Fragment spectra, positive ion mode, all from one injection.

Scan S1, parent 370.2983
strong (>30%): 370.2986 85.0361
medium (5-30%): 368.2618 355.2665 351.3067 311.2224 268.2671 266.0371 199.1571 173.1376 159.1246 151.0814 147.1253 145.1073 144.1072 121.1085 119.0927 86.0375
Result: Composition C21H40NO4+; not identified further. A better scan would help confirm this. Observed at 6.0 min.

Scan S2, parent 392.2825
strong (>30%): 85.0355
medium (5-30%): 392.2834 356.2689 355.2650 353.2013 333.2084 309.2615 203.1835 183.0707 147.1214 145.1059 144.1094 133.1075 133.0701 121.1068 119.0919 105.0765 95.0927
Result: Best ion formula, uncertain: C23H38NO4+. A better scan would help confirm this. Much of the strong signal is not assigned to this ion. Observed at 6.0 min.

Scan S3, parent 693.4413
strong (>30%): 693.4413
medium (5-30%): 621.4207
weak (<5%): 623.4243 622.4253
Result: Likely formula C33H66O13 ([M+Na]+, ion C33H66NaO13+). Another ion of the same compound would help confirm this. (p = 0.87). Observed at 6.0 min.

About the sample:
Organism: Mus musculus
Mass spectrometer: impact
Treatment: Trypanosoma cruzi infection (CL+Luc)
Infection phase: post
Time: day 3 post-infection
Material: feces
Method: LC-MS C18 positive ESI, maXis Impact
Extract: 50% methanol
Latitude and longitude as deposited: 32.84 N, 117.26 W
Health: Chagas disease (infected)
Accession: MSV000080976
